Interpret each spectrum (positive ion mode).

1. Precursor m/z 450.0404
strong (>30%): 236.0352 152.0166 136.0758 [C8H10NO+] 135.0554 [C7H7N2O+]
medium (5-30%): 252.0768 234.0194 204.0631 191.0553 153.0244 136.0217 [C7H6NS+] 122.0602 [C7H8NO+] 108.0809 [C7H10N+] 107.0731 [C7H9N+•] 107.0605 [C6H7N2+] 106.0653 [C7H8N+] 80.0496 [C5H6N+] 79.0544 [C6H7+] 65.0387 [C5H5+]
Interpretation: [M+H]+ of C16H14F3N3O5S2; a weak lead is Cc1c(OCC(F)(F)F)ccnc1CSc1nc2ccc(OS(=O)(=O)O)cc2[nH]1 or something close to it. Energy setting: 80.
Possible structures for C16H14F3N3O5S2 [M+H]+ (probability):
Cc1c(OCC(F)(F)F)ccnc1CSc1nc2c(OS(=O)(=O)O)cccc2[nH]1: 0.30
Cc1c(OCC(F)(F)F)ccnc1CSc1nc2ccc(OS(=O)(=O)O)cc2[nH]1: 0.30
other: 0.40

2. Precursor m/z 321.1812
strong (>30%): 196.0969 [C10H14NO3+] 150.0914 [C9H12NO+] 137.0836 [C8H11NO+•] 132.0809 [C9H10N+] 83.0857 [C6H11+] 55.0544 [C4H7+]
medium (5-30%): 178.0864 [C10H12NO2+] 160.0757 [C10H10NO+] 136.0758 [C8H10NO+] 126.0914 [C7H12NO+] 122.0965 [C8H12N+] 117.0575 [C8H7N+•] 108.0808 [C7H10N+] 107.0856 [C8H11+] 105.0700 [C8H9+] 91.0543 [C7H7+] 84.9597 56.9649
Interpretation: Ion formula probably C17H25N2O4+. Energy setting: 60.

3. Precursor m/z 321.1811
strong (>30%): 196.0969 [C10H14NO3+] 150.0915 [C9H12NO+] 83.0857 [C6H11+] 55.0544 [C4H7+]
medium (5-30%): 178.0864 [C10H12NO2+] 137.0835 136.0758 [C8H10NO+] 132.0810 [C9H10N+] 126.0915 [C7H12NO+]
weak (<5%): 276.1596 248.1283 234.1126 122.0965 117.0573 105.0699 84.9596 56.9648
Interpretation: Ion formula probably C17H25N2O4+. Energy setting: 50.

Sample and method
Species named by the depositors: Homo sapiens
Data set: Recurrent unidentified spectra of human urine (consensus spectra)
